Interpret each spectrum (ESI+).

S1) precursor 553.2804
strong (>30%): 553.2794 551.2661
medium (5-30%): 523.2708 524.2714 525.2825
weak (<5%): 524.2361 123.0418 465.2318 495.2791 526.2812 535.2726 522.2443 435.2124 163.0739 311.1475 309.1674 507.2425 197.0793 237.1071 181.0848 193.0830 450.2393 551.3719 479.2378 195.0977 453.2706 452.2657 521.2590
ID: Tentative composition C30H42NaO8+. A better scan would help confirm this. Eluted at 6.8 min.

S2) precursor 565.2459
strong (>30%): 565.2455 [precursor]
weak (<5%): 537.2506 [C32H33N4O4+ loss of CO] 506.2357 521.2571 [C32H33N4O3+ loss of CO2] 493.2618 [C31H33N4O2+ loss of C2O3] 123.0415 492.2220 538.2413 536.2058 507.2423 [C31H31N4O3+ loss of C2H2O2] 505.2147 [C32H29N2O4+ loss of CH4N2O] 547.2292 493.2229 [C30H29N4O3+ loss of C3H4O2] 193.0822 237.1067 478.2345 563.3290 477.1921 [C29H25N4O3+ loss of C4H8O2] 163.0736 267.1237 477.2332 539.2724 137.0569 494.2752 494.2237 223.0950 522.2579 197.0760
ID: Likely formula C33H32N4O5 ([M+H]+, ion C33H33N4O5+). A better scan would help confirm this. Eluted at 6.9 min.
Possible structures for C33H32N4O5 [M+H]+ (probability): C=CC1=C(C)c2nc1cc1[nH]c(cc3nc(cc4[nH]c([o+]2)c(C=C)c4C)C(C)=C3CCC(=O)O)c(CCC(=O)[O-])c1C, p=0.16 | C=Cc1c(C)c2cc3nc(c4c5nc(cc6[nH]c(cc1[nH]2)c(C)c6CC)C(C)=C5C(=O)OC(=O)C4)C(CCC(=O)O)C3, p=0.03 | none of these, p=0.81

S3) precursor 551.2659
strong (>30%): 551.2659 [precursor]
medium (5-30%): 522.2272 523.2311 523.2700 [C32H35N4O3+ loss of CO] 123.0434
weak (<5%): 479.2806 [C31H35N4O+ loss of C2O3] 521.2586 [C32H33N4O3+ loss of CH2O] 524.2326 123.0808 [C8H11O+] 549.3503 463.2116 [C29H27N4O2+ loss of C4H8O2] 480.2821 179.0676 535.2679 435.2158 267.1204 494.2224 479.2083 [C29H27N4O3+ loss of C4H8O] 525.2834 293.1377 526.2804 277.1390 97.0663 493.1993 493.2634 [C31H33N4O2+ loss of C2H2O2] 495.2382 [C30H31N4O3+ loss of C3H4O] 509.2567 [C31H33N4O3+ loss of C2H2O] 492.2625 [C32H34N3O2+ loss of CHNO2]
ID: Tentative composition C33H35N4O4+. Eluted at 7.0 min.

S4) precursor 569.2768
strong (>30%): 569.2761 [precursor]
medium (5-30%): 566.2437 479.2471 [C30H31N4O2+ loss of C3H6O3] 567.2555 123.0431 137.0582 551.2625 [C33H35N4O4+ loss of H2O] 181.0839 237.1103
weak (<5%): 480.2427 255.1181 541.2845 [C32H37N4O4+ loss of CO] 163.0741 325.1663 [C18H21N4O2+] 269.1409 [C15H17N4O+] 478.2435 281.1303 [C17H17N2O2+] 523.2729 [C32H35N4O3+ loss of CH2O2] 311.1461 265.1078 307.1505 [C24H19+] 153.0508 [C3H9N2O5+] 540.2288 267.1194 193.0848 197.0790 251.1232 323.1488 [C18H19N4O2+]
ID: Tentative composition C33H37N4O5+. A better scan would help confirm this. Eluted at 7.1 min.

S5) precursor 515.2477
strong (>30%): 123.0420 181.0842 197.0783 123.0808 [C8H11O+] 209.0806 251.1250 [C12H20NaO4+] 311.1497 [C16H23O6+]
medium (5-30%): 253.1083 [C13H17O5+] 237.1101 165.0920 [C10H13O2+] 255.1221 137.0552 223.0952 121.0632 195.1004 179.0688 163.0701 211.0983 [C11H15O4+] 210.0859 183.0621 257.1254 195.1385 [C12H19O2+] 137.0998 140.0732
ID: Tentative composition C23H40NaO11+. A better scan would help confirm this. Eluted at 7.1 min.

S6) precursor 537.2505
strong (>30%): 537.2479 [precursor]
medium (5-30%): 464.2216 [C31H30NO3+ loss of CH3N3O] 509.2544 [C31H33N4O3+ loss of CO] 465.2223 440.2266
weak (<5%): 408.2294 535.2363 520.2510 193.0836 477.2245 195.0979 435.1804 [C27H23N4O2+ loss of C5H10O2] 123.0410 181.0829 535.3781 197.0791 449.2304 481.2711 436.2271 [C30H30NO2+ loss of C2H3N3O2] 255.1217 478.2307 510.2531 211.0950 237.1095 409.2225 466.2321 491.2452 [C31H31N4O2+ loss of CH2O2] 137.0579
ID: Likely formula C32H32N4O4 ([M+H]+, ion C32H33N4O4+). A better scan would help confirm this. Eluted at 7.5 min.
Possible structures for C32H32N4O4 [M+H]+ (probability): C=Cc1c(C)c2cc3nc(cc4[nH]c(cc5nc(cc1[nH]2)C(C)=C5CC)c(C)c4C(=O)O)C(CCC(=O)O)=C3C, p=0.08 | CCC1=C(C)C2=CC3=NC(=CC4=NC(=CC5=NC(=CC1=N2)C(C)=C5)C(C)=C4CCC(=O)O)C(CCC(=O)O)=C3C, p=0.04 | none of these, p=0.88

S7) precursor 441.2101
strong (>30%): 123.0417 237.1092 223.0922 197.0746 177.0873 137.0576 121.0623 193.0905 147.1180 [C11H15+] 181.0865 123.0842 253.1363 439.2327 267.1203
medium (5-30%): 95.0830 121.1024 [C9H13+] 251.1207 253.1018 237.1532 123.1170 [C9H15+] 239.0874 235.1306 107.0896 307.1728 139.0807 183.0657 111.0438 [C6H7O2+] 255.1220
ID: Likely formula C20H34O9 ([M+Na]+, ion C20H34NaO9+). A better scan would help confirm this. Eluted at 7.5 min.

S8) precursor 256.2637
strong (>30%): 256.2635 [precursor]
medium (5-30%): 137.0975 88.0760 [C4H10NO+ loss of C12H24] 102.0926 [C5H12NO+ loss of C11H22] 111.0817 [C7H11O+ loss of C9H23N]
ID: Likely formula C16H33NO ([M+H]+, ion C16H34NO+). Eluted at 7.7 min.
Possible structures for C16H33NO [M+H]+ (probability): Palmitamide, CCCCCCCCCCCCCCCC(N)=O, p=0.33 | N-(12-methyltridecyl)acetamide, CC(=O)NCCCCCCCCCCCC(C)C, p=0.05 | N-tetradecylacetamide, CCCCCCCCCCCCCCNC(C)=O, p=0.05 | none of these, p=0.57

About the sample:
Sample origin: Ceratotherium simum simum
Mass spectrometer: maXis
Preparation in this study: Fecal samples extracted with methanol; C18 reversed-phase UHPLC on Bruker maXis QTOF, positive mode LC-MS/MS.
Extract: methanol
Material: feces
Method: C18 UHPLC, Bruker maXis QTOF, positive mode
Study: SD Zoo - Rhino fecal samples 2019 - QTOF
